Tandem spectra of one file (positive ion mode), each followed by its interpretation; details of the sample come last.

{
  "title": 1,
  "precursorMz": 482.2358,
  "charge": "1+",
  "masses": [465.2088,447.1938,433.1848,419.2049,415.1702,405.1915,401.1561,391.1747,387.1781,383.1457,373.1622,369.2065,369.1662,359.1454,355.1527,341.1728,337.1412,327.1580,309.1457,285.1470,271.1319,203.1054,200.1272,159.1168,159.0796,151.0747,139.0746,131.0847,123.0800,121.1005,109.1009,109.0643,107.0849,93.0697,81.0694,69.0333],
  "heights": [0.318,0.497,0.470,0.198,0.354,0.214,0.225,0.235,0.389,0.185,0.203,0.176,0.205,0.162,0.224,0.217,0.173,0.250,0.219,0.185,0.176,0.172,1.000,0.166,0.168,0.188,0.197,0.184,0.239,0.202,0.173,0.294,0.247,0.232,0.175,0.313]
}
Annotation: Ion formula probably C24H36NO9+. The call may need more than this one scan. (p = 0.67). Eluted at 7.9 min.
Peaks:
465.2088: C24H33O9+ loss of NH3
419.2049: C23H31O7+ loss of CH5NO2
391.1747: C24H25NO4+•
387.1781: C22H27O6+ loss of C2H9NO3
383.1457: C22H23O6+ loss of C2H13NO3
373.1622: C21H25O6+
355.1527: C21H23O5+
341.1728: C21H25O4+
337.1412: C21H21O4+
285.1470: C18H21O3+
271.1319: C17H19O3+
203.1054: C13H15O2+
200.1272: C10H18NO3+
159.1168: C12H15+
159.0796: C11H11O+
151.0747: C9H11O2+
139.0746: C8H11O2+
131.0847: C10H11+
123.0800: C8H11O+
121.1005: C9H13+
109.1009: C8H13+
109.0643: C7H9O+
107.0849: C8H11+
93.0697: C7H9+
81.0694: C6H9+
69.0333: C4H5O+

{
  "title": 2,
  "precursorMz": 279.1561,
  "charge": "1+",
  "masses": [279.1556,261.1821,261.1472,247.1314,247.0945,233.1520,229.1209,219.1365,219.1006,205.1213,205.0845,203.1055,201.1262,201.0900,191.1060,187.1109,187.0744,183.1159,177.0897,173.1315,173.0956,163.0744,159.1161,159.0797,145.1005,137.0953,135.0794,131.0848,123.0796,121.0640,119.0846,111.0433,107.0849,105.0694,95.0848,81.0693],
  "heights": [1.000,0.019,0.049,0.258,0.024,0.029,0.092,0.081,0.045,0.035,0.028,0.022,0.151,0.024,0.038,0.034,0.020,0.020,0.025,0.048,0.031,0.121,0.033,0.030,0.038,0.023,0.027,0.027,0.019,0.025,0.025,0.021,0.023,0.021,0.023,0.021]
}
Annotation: Ion formula probably C14H24NaO4+. Another ion of the same compound would help confirm this. Eluted at 7.8 min.

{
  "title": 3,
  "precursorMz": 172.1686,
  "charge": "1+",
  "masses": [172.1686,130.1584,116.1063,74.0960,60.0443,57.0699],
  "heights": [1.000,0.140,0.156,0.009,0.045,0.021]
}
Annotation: [M+H]+ of C10H21NO, probably N,N-Dibutylacetamide, CCCCN(CCCC)C(C)=O. (p = 0.71). Eluted at 7.9 min.
Peaks:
172.1686: C10H22NO+ (precursor)
130.1584: C8H20N+ loss of C2H2O
116.1063: C6H14NO+ from *N(CCCC)C(C)=O
74.0960: C4H12N+ loss of C6H10O
60.0443: C2H6NO+
57.0699: C4H9+ from *CCCC
Candidates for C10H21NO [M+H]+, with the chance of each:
N,N-Dibutylacetamide, CCCCN(CCCC)C(C)=O: 0.71
none of these: 0.29

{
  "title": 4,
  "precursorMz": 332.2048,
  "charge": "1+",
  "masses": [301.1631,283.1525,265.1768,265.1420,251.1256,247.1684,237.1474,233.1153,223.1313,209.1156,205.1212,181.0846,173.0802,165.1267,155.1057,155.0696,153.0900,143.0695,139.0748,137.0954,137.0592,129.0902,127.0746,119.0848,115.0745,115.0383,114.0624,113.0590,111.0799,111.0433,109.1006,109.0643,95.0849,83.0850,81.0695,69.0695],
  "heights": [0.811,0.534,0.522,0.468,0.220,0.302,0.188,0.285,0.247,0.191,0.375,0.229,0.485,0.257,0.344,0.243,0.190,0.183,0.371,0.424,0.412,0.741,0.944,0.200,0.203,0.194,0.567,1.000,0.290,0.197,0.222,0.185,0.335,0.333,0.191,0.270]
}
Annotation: Ion C16H30NO6+, likely [M+NH4]+ of C16H26O6; structure open. This scan alone may not settle the call. (p = 0.90). Eluted at 8.0 min.
Peaks:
301.1631: C15H25O6+ loss of CH5N
283.1525: C15H23O5+ loss of CH7NO
265.1420: C15H21O4+ loss of CH9NO2
251.1256: C14H19O4+ loss of C2H11NO2
237.1474: C14H21O3+ loss of C2H9NO3
233.1153: C14H17O3+ loss of C2H13NO3
223.1313: C13H19O3+
205.1212: C13H17O2+
181.0846: C10H13O3+
173.0802: C8H13O4+
165.1267: C11H17O+
155.1057: C9H15O2+
155.0696: C8H11O3+
153.0900: C9H13O2+
143.0695: C7H11O3+
139.0748: C8H11O2+
137.0954: C9H13O+
137.0592: C8H9O2+
129.0902: C7H13O2+
127.0746: C7H11O2+
119.0848: C9H11+
115.0745: C6H11O2+
115.0383: C5H7O3+
113.0590: C6H9O2+
111.0799: C7H11O+
111.0433: C6H7O2+
109.1006: C8H13+
109.0643: C7H9O+
95.0849: C7H11+
83.0850: C6H11+
81.0695: C6H9+
69.0695: C5H9+

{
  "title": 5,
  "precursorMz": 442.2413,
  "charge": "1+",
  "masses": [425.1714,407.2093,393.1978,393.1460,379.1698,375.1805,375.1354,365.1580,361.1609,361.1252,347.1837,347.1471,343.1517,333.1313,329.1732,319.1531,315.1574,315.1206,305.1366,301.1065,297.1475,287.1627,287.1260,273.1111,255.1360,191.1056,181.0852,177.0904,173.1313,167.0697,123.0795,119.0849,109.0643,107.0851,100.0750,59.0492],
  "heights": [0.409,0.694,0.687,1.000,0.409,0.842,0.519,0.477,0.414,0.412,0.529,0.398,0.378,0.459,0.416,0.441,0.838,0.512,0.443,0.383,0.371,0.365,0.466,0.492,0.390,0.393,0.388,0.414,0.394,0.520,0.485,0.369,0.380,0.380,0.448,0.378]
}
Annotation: Composition C22H36NO8+; not identified further. Eluted at 7.9 min.

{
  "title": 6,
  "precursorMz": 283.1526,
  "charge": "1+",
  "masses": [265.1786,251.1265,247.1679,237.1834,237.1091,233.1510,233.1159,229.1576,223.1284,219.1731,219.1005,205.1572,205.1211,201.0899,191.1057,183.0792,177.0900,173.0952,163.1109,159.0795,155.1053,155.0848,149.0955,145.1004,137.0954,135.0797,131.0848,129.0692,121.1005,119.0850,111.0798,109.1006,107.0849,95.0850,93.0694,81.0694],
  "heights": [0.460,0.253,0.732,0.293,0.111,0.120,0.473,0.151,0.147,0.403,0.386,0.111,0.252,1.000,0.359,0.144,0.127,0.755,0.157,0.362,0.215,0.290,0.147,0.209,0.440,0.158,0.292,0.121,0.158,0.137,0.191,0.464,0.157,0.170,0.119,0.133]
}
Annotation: Ion C15H23O5+, likely [M+H]+ of C15H22O5; structure open. (p = 0.84). Eluted at 7.9 min.
Peaks:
251.1265: C14H19O4+ loss of CH4O
233.1159: C14H17O3+ loss of CH6O2
219.1005: C13H15O3+ loss of C2H8O2
205.1572: C14H21O+ loss of CH2O4
205.1211: C13H17O2+ loss of C2H6O3
201.0899: C13H13O2+ loss of C2H10O3
191.1057: C12H15O2+ loss of C3H8O3
183.0792: C13H11O+
177.0900: C11H13O2+
173.0952: C12H13O+
163.1109: C11H15O+
155.1053: C9H15O2+
155.0848: C12H11+
149.0955: C10H13O+
145.1004: C11H13+
137.0954: C9H13O+
135.0797: C9H11O+
131.0848: C10H11+
129.0692: C10H9+
121.1005: C9H13+
119.0850: C9H11+
111.0798: C7H11O+
109.1006: C8H13+
107.0849: C8H11+
95.0850: C7H11+
93.0694: C7H9+
81.0694: C6H9+

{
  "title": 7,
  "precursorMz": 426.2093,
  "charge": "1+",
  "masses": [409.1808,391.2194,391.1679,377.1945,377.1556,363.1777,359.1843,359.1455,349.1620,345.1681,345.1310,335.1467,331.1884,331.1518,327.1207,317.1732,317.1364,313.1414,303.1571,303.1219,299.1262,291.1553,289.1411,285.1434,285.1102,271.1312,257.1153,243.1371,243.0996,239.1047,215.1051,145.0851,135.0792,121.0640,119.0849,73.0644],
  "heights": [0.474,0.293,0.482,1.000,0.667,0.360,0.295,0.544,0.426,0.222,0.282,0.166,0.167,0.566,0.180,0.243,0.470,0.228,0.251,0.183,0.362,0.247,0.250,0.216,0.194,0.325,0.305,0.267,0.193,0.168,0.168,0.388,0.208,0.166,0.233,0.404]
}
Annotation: Ion C21H32NO8+, likely [M+NH4]+ of C21H28O8; structure open. (p = 0.94). Eluted at 7.9 min.
Peaks:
363.1777: C20H27O6+ loss of CH5NO2
349.1620: C19H25O6+ loss of C2H7NO2
345.1681: C20H25O5+ loss of CH7NO3
345.1310: C19H21O6+ loss of C2H11NO2
335.1467: C18H23O6+ loss of C3H9NO2
331.1884: C20H27O4+ loss of CH5NO4
331.1518: C19H23O5+ loss of C2H9NO3
327.1207: C19H19O5+ loss of C2H13NO3
317.1732: C19H25O4+
317.1364: C18H21O5+
313.1414: C19H21O4+
303.1571: C18H23O4+
299.1262: C18H19O4+
289.1411: C17H21O4+
243.1371: C16H19O2+
215.1051: C14H15O2+
145.0851: C7H13O3+
135.0792: C9H11O+
121.0640: C8H9O+
119.0849: C9H11+
73.0644: C4H9O+

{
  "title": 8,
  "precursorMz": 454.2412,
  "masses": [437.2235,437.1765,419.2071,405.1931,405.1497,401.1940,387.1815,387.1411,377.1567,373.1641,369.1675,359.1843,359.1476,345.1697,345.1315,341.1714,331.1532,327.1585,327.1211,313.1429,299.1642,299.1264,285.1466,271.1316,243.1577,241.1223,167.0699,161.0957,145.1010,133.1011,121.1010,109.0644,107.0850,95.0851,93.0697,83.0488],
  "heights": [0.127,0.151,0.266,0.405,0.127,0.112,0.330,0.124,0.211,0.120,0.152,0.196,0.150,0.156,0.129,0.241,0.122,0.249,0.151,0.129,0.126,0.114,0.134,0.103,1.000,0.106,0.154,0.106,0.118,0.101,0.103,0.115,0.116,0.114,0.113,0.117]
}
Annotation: Ion C23H36NO8+, likely [M+NH4]+ of C23H32O8; structure open. Eluted at 7.9 min.

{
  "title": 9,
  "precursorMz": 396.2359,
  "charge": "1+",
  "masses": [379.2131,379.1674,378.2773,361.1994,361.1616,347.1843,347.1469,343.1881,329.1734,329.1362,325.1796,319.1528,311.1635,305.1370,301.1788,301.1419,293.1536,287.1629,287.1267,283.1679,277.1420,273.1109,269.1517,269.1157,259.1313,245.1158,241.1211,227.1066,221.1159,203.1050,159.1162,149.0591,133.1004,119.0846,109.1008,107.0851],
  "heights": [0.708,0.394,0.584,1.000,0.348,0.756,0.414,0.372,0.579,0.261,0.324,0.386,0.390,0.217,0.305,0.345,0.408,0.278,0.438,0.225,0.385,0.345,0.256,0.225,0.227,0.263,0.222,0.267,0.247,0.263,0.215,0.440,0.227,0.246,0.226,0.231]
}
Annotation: Ion C21H34NO6+, likely [M+NH4]+ of C21H30O6; structure open. (p = 0.74). Eluted at 7.9 min.
Peaks:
361.1994: C21H29O5+ loss of H2O + NH3
347.1843: C20H27O5+ loss of CH7NO
343.1881: C21H27O4+ loss of 2 H2O + NH3
329.1734: C20H25O4+ loss of CH9NO2
319.1528: C18H23O5+ loss of C3H11NO
311.1635: C20H23O3+ loss of CH11NO3
301.1788: C19H25O3+ loss of C2H9NO3
301.1419: C18H21O4+ loss of C3H13NO2
287.1629: C18H23O3+
283.1679: C19H23O2+
277.1420: C16H21O4+
269.1517: C18H21O2+
221.1159: C13H17O3+
203.1050: C13H15O2+
159.1162: C12H15+
149.0591: C9H9O2+
133.1004: C10H13+
119.0846: C9H11+
109.1008: C8H13+
107.0851: C8H11+

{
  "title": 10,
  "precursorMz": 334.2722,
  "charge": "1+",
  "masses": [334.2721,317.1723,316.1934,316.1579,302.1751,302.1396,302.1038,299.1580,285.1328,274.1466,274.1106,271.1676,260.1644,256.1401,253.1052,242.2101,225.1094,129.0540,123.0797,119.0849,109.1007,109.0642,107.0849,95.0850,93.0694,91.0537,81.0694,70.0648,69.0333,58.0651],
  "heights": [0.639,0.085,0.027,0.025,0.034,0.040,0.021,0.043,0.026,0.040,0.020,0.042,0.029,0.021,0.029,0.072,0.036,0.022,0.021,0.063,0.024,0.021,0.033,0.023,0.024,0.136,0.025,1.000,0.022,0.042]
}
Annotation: Ion C21H36NO2+, likely [M+H]+ of C21H35NO2; structure open. (p = 0.78). Eluted at 7.9 min.
Peaks:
334.2721: C21H36NO2+ (precursor)
242.2101: C14H28NO2+ loss of C7H8
119.0849: C9H11+
91.0537: C7H7+
70.0648: C4H8N+
58.0651: C3H8N+

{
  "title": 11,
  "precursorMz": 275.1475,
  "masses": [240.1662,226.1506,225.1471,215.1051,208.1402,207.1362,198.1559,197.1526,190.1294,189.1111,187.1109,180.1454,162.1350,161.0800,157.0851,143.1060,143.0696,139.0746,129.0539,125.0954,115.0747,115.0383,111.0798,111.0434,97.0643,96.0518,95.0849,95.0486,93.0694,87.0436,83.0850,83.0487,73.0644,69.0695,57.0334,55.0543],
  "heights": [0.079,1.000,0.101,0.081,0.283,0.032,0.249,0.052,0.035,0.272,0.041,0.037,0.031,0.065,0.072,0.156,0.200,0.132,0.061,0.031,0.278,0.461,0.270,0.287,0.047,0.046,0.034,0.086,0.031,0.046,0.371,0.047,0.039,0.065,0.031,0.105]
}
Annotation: Composition C13H23O6+; not identified further. Another ion of the same compound would help confirm this. (p = 0.95). Eluted at 7.9 min.
Peaks:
197.1526: C12H21O2+ loss of CH2O4
189.1111: C9H17O4+ loss of C4H6O2
161.0800: C7H13O4+
157.0851: C8H13O3+
143.1060: C8H15O2+
143.0696: C7H11O3+
139.0746: C8H11O2+
129.0539: C6H9O3+
115.0747: C6H11O2+
115.0383: C5H7O3+
111.0798: C7H11O+
111.0434: C6H7O2+
97.0643: C6H9O+
95.0486: C6H7O+
87.0436: C4H7O2+
83.0850: C6H11+
83.0487: C5H7O+
69.0695: C5H9+
55.0543: C4H7+

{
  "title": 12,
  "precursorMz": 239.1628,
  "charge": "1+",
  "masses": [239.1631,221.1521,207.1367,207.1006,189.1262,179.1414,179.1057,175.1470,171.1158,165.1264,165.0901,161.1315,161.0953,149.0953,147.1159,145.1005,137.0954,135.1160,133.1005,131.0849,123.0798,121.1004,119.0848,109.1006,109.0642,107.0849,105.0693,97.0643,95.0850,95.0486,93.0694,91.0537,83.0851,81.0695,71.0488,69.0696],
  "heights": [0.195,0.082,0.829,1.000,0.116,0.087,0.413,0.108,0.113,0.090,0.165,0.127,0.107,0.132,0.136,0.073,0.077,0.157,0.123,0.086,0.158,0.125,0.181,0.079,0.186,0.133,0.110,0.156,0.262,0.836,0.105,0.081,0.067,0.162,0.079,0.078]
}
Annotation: Ion C14H23O3+, likely [M+H]+ of C14H22O3; structure open. (p = 0.87). Eluted at 7.8 min.
Peaks:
239.1631: C14H23O3+ (precursor)
221.1521: C14H21O2+ loss of H2O
207.1367: C13H19O2+ loss of CH4O
189.1262: C13H17O+ loss of CH6O2
179.1414: C12H19O+ loss of C2H4O2
179.1057: C11H15O2+ loss of C3H8O
175.1470: C13H19+ loss of CH2O2 + H2O
171.1158: C13H15+ loss of CH8O3
165.1264: C11H17O+ loss of C3H6O2
165.0901: C10H13O2+ loss of C4H10O
161.1315: C12H17+ loss of C2H6O3
161.0953: C11H13O+ loss of C3H10O2
149.0953: C10H13O+ loss of C4H10O2
147.1159: C11H15+ loss of C3H8O3
145.1005: C11H13+ loss of C3H10O3
137.0954: C9H13O+
135.1160: C10H15+
133.1005: C10H13+
131.0849: C10H11+
123.0798: C8H11O+
121.1004: C9H13+
119.0848: C9H11+
109.1006: C8H13+
109.0642: C7H9O+
107.0849: C8H11+
105.0693: C8H9+
97.0643: C6H9O+
95.0850: C7H11+
95.0486: C6H7O+
93.0694: C7H9+
91.0537: C7H7+
83.0851: C6H11+
81.0695: C6H9+
71.0488: C4H7O+
69.0696: C5H9+

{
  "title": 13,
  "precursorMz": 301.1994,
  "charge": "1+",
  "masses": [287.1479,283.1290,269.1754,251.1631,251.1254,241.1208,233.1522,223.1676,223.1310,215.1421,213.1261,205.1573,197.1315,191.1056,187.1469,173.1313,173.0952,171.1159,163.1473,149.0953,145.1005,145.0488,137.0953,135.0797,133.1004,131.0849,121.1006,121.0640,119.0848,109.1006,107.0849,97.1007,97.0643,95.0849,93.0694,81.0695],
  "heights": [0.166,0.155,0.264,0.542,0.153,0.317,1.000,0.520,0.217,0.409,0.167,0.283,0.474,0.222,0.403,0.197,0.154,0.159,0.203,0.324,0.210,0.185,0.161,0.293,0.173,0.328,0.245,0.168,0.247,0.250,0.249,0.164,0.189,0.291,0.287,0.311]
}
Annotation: Ion C16H29O5+, likely [M+H]+ of C16H28O5; structure open. (p = 0.85). Eluted at 7.9 min.
Peaks:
251.1631: C15H23O3+ loss of CH6O2
233.1522: C15H21O2+ loss of CH8O3
223.1676: C14H23O2+ loss of C2H6O3
223.1310: C13H19O3+ loss of C3H10O2
215.1421: C15H19O+ loss of CH10O4
213.1261: C15H17O+ loss of CH12O4
205.1573: C14H21O+ loss of C2H8O4
197.1315: C15H17+
187.1469: C14H19+
173.1313: C13H17+
171.1159: C13H15+
163.1473: C12H19+
149.0953: C10H13O+
145.1005: C11H13+
145.0488: C6H9O4+
137.0953: C9H13O+
135.0797: C9H11O+
133.1004: C10H13+
131.0849: C10H11+
121.1006: C9H13+
121.0640: C8H9O+
119.0848: C9H11+
109.1006: C8H13+
107.0849: C8H11+
97.1007: C7H13+
97.0643: C6H9O+
95.0849: C7H11+
93.0694: C7H9+
81.0695: C6H9+

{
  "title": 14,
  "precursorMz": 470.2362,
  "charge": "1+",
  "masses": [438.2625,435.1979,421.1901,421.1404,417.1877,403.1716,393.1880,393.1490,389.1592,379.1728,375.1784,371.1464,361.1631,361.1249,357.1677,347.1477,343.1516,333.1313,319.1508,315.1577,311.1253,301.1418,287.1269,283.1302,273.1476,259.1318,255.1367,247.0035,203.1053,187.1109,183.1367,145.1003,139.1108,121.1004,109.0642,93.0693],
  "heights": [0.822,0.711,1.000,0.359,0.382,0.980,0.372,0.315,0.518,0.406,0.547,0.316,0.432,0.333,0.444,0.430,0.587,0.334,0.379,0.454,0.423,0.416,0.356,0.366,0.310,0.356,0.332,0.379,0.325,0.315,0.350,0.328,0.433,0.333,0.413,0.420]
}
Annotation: Ion formula probably C23H36NO9+. (p = 0.57). Eluted at 7.8 min.
Peaks:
435.1979: C23H31O8+ loss of H2O + NH3
417.1877: C23H29O7+ loss of 2 H2O + NH3
393.1880: C21H29O7+ loss of C2H7NO2
379.1728: C20H27O7+ loss of C3H9NO2
375.1784: C21H27O6+ loss of C2H9NO3
371.1464: C21H23O6+ loss of C2H13NO3
361.1631: C20H25O6+
357.1677: C21H25O5+
343.1516: C20H23O5+
273.1476: C17H21O3+
259.1318: C16H19O3+
255.1367: C17H19O2+
203.1053: C13H15O2+
187.1109: C13H15O+
183.1367: C11H19O2+
145.1003: C11H13+
139.1108: C9H15O+
121.1004: C9H13+
109.0642: C7H9O+
93.0693: C7H9+

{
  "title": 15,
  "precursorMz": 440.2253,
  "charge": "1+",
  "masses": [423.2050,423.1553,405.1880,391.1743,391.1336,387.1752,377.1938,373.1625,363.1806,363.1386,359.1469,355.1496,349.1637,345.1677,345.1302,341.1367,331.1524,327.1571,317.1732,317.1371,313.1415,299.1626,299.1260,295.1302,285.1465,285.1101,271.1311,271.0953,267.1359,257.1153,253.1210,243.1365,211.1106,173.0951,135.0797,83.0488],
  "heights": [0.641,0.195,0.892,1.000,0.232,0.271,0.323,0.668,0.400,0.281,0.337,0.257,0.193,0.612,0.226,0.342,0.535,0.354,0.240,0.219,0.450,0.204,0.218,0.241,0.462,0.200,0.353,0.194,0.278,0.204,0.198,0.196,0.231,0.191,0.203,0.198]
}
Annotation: Ion C22H34NO8+, likely [M+NH4]+ of C22H30O8; structure open. (p = 0.96). Eluted at 7.8 min.
Peaks:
405.1880: C22H29O7+ loss of H2O + NH3
377.1938: C21H29O6+ loss of CH5NO2
373.1625: C21H25O6+ loss of CH9NO2
359.1469: C20H23O6+ loss of C2H11NO2
349.1637: C19H25O6+ loss of C3H9NO2
345.1677: C20H25O5+ loss of C2H9NO3
341.1367: C20H21O5+ loss of C2H13NO3
331.1524: C19H23O5+
327.1571: C20H23O4+
317.1732: C19H25O4+
313.1415: C19H21O4+
299.1626: C19H23O3+
243.1365: C16H19O2+
211.1106: C15H15O+
173.0951: C12H13O+
135.0797: C9H11O+
83.0488: C5H7O+

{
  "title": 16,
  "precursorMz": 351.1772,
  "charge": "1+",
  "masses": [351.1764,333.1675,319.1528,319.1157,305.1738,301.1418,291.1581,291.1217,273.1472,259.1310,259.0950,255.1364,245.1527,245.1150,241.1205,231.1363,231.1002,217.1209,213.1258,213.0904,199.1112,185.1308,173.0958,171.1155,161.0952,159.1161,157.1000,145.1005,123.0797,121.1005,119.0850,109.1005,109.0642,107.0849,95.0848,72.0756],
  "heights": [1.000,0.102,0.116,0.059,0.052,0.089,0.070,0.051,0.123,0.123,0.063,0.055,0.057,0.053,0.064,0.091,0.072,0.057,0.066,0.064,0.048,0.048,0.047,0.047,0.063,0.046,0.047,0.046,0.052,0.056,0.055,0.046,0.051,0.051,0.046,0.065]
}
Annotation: Ion C19H27O6+, likely [M+H]+ of C19H26O6; structure open. (p = 0.87). Eluted at 7.9 min.
Peaks:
351.1764: C19H27O6+ (precursor)
333.1675: C19H25O5+ loss of H2O
319.1528: C18H23O5+ loss of CH4O
305.1738: C18H25O4+ loss of CH2O2
301.1418: C18H21O4+ loss of CH6O2
291.1581: C17H23O4+ loss of C2H4O2
291.1217: C16H19O5+ loss of C3H8O
273.1472: C17H21O3+ loss of C2H6O3
259.1310: C16H19O3+ loss of C3H8O3
255.1364: C17H19O2+ loss of C2H8O4
245.1527: C16H21O2+
245.1150: C15H17O3+
241.1205: C16H17O2+
231.1363: C15H19O2+
231.1002: C14H15O3+
217.1209: C14H17O2+
213.1258: C15H17O+
199.1112: C14H15O+
185.1308: C14H17+
173.0958: C12H13O+
171.1155: C13H15+
161.0952: C11H13O+
159.1161: C12H15+
157.1000: C12H13+
145.1005: C11H13+
123.0797: C8H11O+
121.1005: C9H13+
119.0850: C9H11+
109.1005: C8H13+
109.0642: C7H9O+
107.0849: C8H11+
95.0848: C7H11+

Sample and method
Source given for the study: environmental samples
Preparation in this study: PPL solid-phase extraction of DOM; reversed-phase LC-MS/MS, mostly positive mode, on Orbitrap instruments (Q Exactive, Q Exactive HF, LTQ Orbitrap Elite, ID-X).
Sample metadata: method: laboratory 30; extract: PPL solid-phase extraction; material: algae extract 5% in marine DOM
Title: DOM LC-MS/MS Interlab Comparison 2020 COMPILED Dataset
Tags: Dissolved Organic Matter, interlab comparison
